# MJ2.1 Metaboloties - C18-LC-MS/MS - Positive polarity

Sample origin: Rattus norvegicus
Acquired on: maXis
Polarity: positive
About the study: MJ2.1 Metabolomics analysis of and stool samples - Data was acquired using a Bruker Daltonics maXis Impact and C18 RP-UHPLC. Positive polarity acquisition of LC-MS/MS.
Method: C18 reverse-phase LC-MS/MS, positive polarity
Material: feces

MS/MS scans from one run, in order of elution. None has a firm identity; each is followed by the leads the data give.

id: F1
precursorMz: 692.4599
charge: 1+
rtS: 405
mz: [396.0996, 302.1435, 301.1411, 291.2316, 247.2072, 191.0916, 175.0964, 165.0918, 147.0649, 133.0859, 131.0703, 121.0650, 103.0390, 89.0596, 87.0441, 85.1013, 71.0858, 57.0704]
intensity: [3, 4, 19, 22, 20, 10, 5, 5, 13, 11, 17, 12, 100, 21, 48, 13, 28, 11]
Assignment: Tentatively CCCCCCCCCc1ccc(OCCOCCOCCOCCOCCOCCOCCOCCOCCOCC(=O)O)cc1 or a related isomer (C35H62O12, [M+NH4]+). Confidence 0.53.
Peak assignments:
57.0704 = C4H9+
71.0858 = C5H11+
85.1013 = C6H13+
87.0441 = C4H7O2+
89.0596 = C4H9O2+
103.0390 = C4H7O3+
121.0650 = C8H9O+
131.0703 = C6H11O3+
133.0859 = C6H13O3+
147.0649 = C6H11O4+
165.0918 = C10H13O2+
175.0964 = C8H15O4+
191.0916 = C8H15O5+
291.2316 = C19H31O2+
Chance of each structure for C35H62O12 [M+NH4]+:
42% CCCCCCCCCc1ccc(OCCOCCOCCOCCOCCOCCOCCOCCOCCOCC(=O)O)cc1
6% CCC(C)CCC(CC)c1ccc(OCCOCCOCCOCCOCCOCCOCCOCCOCCOCC(=O)O)cc1
52% other

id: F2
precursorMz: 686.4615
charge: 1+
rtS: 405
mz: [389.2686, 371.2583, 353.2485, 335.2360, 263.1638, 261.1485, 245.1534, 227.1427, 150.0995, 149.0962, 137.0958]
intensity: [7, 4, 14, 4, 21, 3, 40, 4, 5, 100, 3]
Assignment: Tentative composition C40H64NO8+. Confidence 0.71.
Peak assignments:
149.0962 = C10H13O+
227.1427 = C16H19O+
245.1534 = C16H21O2+
263.1638 = C16H23O3+
335.2360 = C24H31O+
353.2485 = C24H33O2+
389.2686 = C24H37O4+

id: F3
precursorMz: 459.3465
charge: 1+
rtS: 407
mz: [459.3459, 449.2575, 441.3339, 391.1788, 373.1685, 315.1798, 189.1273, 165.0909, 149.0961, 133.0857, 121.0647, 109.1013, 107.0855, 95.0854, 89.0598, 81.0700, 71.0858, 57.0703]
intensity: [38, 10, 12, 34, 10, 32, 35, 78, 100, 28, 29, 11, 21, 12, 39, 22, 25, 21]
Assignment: Ion C29H47O4+, likely [M+H]+ of C29H46O4; structure open. This scan alone may not settle the call. Confidence 0.79.
Peak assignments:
57.0703 = C4H9+
71.0858 = C5H11+
81.0700 = C6H9+
95.0854 = C7H11+
107.0855 = C8H11+
109.1013 = C8H13+
121.0647 = C8H9O+
149.0961 = C10H13O+
165.0909 = C10H13O2+
189.1273 = C13H17O+
459.3459 = precursor
Chance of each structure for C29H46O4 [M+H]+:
8% Cc1c(C)c2c(c(C=O)c1O)CCC(C)(C(=O)CCC(C)CCCC(C)CCCC(C)C)O2
5% CC(=CCCC(C)=CCCC(C)=CCCC(C)(O)CCc1c(C)c(O)c(C)c(C)c1O)CO
4% CC(=CCCC(C)CCCC(C)CCCC1(C)CCc2c(C)c(O)c(C)c(C)c2O1)C(=O)O (in silico)
83% other

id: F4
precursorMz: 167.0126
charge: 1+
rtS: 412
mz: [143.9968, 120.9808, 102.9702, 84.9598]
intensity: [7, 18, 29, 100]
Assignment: Likely inorganic or metal-containing ion. Confidence 0.80.

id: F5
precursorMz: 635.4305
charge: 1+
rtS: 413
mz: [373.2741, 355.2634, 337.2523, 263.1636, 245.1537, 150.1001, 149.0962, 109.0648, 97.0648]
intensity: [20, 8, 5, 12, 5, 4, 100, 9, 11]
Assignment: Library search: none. Candidate ion formulas, none certain: C40H59O6+, score 0.78. Top candidate: [M+H]+ of C40H58O6. Under C40H59O6+: fragments: 373.2741 C24H37O3+, 355.2634 C24H35O2+, 337.2523 C24H33O+, 263.1636 C16H23O3+, 245.1537 C16H21O2+, 149.0962 C10H13O+, 109.0648 C7H9O+, 97.0648 C6H9O+.

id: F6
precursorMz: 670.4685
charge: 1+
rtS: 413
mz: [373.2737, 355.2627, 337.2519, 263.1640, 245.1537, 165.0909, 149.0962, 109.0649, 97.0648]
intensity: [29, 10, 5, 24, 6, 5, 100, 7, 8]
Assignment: Tentative composition C40H64NO7+. Confidence 0.50.
Peak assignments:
97.0648 = C6H9O+
109.0649 = C7H9O+
149.0962 = C10H13O+
165.0909 = C10H13O2+
245.1537 = C16H21O2+
263.1640 = C16H23O3+
337.2519 = C24H33O+
355.2627 = C24H35O2+
373.2737 = C24H37O3+

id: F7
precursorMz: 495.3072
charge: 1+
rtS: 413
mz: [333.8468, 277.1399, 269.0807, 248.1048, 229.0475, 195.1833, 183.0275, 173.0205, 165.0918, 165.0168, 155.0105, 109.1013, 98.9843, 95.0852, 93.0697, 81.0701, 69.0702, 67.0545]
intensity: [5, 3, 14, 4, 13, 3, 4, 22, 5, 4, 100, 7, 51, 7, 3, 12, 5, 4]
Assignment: Ion C24H48O8P+, likely [M+H]+ of C24H47O8P; structure open. Likely class: Glycerophospholipids. Confidence 0.97.
Peak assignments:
67.0545 = C5H7+
69.0702 = C5H9+
81.0701 = C6H9+
95.0852 = C7H11+
98.9843 = H4O4P+
109.1013 = C8H13+
155.0105 = C3H8O5P+
165.0918 = C10H13O2+
173.0205 = C3H10O6P+
229.0475 = C6H14O7P+

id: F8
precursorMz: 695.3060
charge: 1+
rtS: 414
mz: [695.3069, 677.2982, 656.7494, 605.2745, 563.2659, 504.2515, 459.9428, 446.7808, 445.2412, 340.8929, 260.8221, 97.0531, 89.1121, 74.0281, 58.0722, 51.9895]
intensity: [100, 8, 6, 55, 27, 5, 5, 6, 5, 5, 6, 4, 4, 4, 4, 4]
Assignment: Tentative composition C39H43N4O8+. Confidence 0.65.
Peak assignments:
563.2659 = C34H35N4O4+
605.2745 = C36H37N4O5+ (C3H6O3 lost)
677.2982 = C39H41N4O7+ (H2O lost)
695.3069 = precursor
Chance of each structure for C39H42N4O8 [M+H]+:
19% C=Cc1c(C)c2cc3[nH]c(cc4nc(cc5nc(cc1[nH]2)C(C)=C5CCC(=O)OC1OC(CO)C(O)C1O)C(CCC(=O)O)=C4C)c(C)c3C=C
3% C=Cc1c(C)c2cc3nc4c(c5c(C(=O)OC)c(C)c(cc6nc(cc1[nH]2)C(C)=C6CC)n5C1OC(CO)C(O)C1O)C(=O)C(=O)CCC4C3C (in silico)
78% other

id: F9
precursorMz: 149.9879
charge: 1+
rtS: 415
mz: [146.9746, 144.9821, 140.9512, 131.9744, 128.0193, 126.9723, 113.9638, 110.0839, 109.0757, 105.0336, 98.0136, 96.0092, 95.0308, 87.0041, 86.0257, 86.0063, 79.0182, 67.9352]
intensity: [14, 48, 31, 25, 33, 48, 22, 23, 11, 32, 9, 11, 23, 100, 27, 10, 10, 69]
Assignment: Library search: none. Formula: undetermined.

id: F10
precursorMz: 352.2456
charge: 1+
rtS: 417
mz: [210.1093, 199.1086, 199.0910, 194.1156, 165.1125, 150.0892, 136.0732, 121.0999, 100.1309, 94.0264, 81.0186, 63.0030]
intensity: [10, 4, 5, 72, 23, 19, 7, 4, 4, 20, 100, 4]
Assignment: Ion C18H35NNaO4+, likely [M+Na]+ of C18H35NO4; structure open. Confidence 0.77.
Peak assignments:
81.0186 = CH5O4+
94.0264 = C3H5NNaO+
136.0732 = C6H11NNaO+
150.0892 = C7H13NNaO+
165.1125 = C7H17O4+
194.1156 = C9H17NNaO2+
210.1093 = C9H17NNaO3+
Chance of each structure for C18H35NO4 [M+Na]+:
19% CCCCCCCCC1OOC(CCCCCCCC(N)=O)O1 (in silico)
81% other

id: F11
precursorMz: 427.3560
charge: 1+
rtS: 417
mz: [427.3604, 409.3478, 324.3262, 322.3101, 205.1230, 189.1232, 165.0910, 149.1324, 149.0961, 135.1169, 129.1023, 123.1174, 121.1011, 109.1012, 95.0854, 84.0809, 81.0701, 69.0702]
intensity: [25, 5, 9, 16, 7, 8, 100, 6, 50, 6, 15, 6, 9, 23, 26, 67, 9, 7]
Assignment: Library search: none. Formula: undetermined. By mass alone: 149.1324 C11H17+, 135.1169 C10H15+, 129.1023 C6H13N2O+, 123.1174 C9H15+, 121.1011 C9H13+, 109.1012 C8H13+, 95.0854 C7H11+, 84.0809 C5H10N+, 81.0701 C6H9+, 69.0702 C5H9+. Commonly read as 84.0809 (lysine or pipecolate immonium), though other structures fit.

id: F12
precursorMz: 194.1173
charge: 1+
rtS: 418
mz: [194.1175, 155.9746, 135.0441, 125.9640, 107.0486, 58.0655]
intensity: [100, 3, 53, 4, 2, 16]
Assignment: [M]+ of C11H16NO2; best candidate, uncertain: (4-carboxyphenyl)methyl-trimethylazanium, C[N+](C)(C)Cc1ccc(C(=O)O)cc1. Confidence 0.57.
Peak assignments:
58.0655 = C3H8N+
135.0441 = C8H7O2+ (C3H9N lost)
194.1175 = precursor
Chance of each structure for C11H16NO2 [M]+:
57% (4-carboxyphenyl)methyl-trimethylazanium, C[N+](C)(C)Cc1ccc(C(=O)O)cc1
6% (3-carboxyphenyl)methyl-trimethylazanium, C[N+](C)(C)Cc1cccc(C(=O)O)c1
37% other

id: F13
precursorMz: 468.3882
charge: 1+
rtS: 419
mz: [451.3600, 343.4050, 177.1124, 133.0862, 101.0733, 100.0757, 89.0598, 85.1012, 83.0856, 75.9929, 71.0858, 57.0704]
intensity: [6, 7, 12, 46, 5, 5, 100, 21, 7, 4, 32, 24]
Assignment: Tentatively Hexaethylene glycol monododecyl ether, CCCCCCCCCCCCOCCOCCOCCOCCOCCOCCO or a related isomer (C24H50O7, [M+NH4]+). Likely class: Organooxygen compounds. Confidence 0.55.
Peak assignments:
57.0704 = C4H9+
71.0858 = C5H11+
83.0856 = C6H11+
85.1012 = C6H13+
Chance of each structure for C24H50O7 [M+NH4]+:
55% Hexaethylene glycol monododecyl ether, CCCCCCCCCCCCOCCOCCOCCOCCOCCOCCO
45% other

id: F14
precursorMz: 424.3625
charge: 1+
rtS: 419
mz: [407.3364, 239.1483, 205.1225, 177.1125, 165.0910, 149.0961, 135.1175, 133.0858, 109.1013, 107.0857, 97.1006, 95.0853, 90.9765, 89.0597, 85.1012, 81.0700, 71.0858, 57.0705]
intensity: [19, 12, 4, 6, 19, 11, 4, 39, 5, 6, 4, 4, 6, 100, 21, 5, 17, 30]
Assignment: Tentatively Laureth-5, CCCCCCCCCCCCOCCOCCOCCOCCOCCO or a related isomer (C22H46O6, [M+NH4]+). Likely class: Organooxygen compounds. Confidence 0.67.
Peak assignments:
57.0705 = C4H9+
71.0858 = C5H11+
81.0700 = C6H9+
85.1012 = C6H13+
95.0853 = C7H11+
107.0857 = C8H11+
109.1013 = C8H13+
149.0961 = C10H13O+
165.0910 = C10H13O2+
239.1483 = C10H23O6+
407.3364 = C22H47O6+ (NH3 lost)
Chance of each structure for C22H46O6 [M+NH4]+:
67% Laureth-5, CCCCCCCCCCCCOCCOCCOCCOCCOCCO
7% CCCCCC(C)CCCCCOCCOCCOCCOCCOCCO
6% CCCCCCCCC(C)CCOCCOCCOCCOCCOCCO
3% CCCCCCC(C)CCCCOCCOCCOCCOCCOCCO
17% other

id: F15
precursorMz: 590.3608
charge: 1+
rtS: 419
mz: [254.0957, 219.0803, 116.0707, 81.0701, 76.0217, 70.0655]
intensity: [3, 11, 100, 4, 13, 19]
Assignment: Tentative composition C32H52N3O5S+. Confidence 0.79.
Peak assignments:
70.0655 = C4H8N+
76.0217 = C2H6NS+
81.0701 = C6H9+
116.0707 = C5H10NO2+
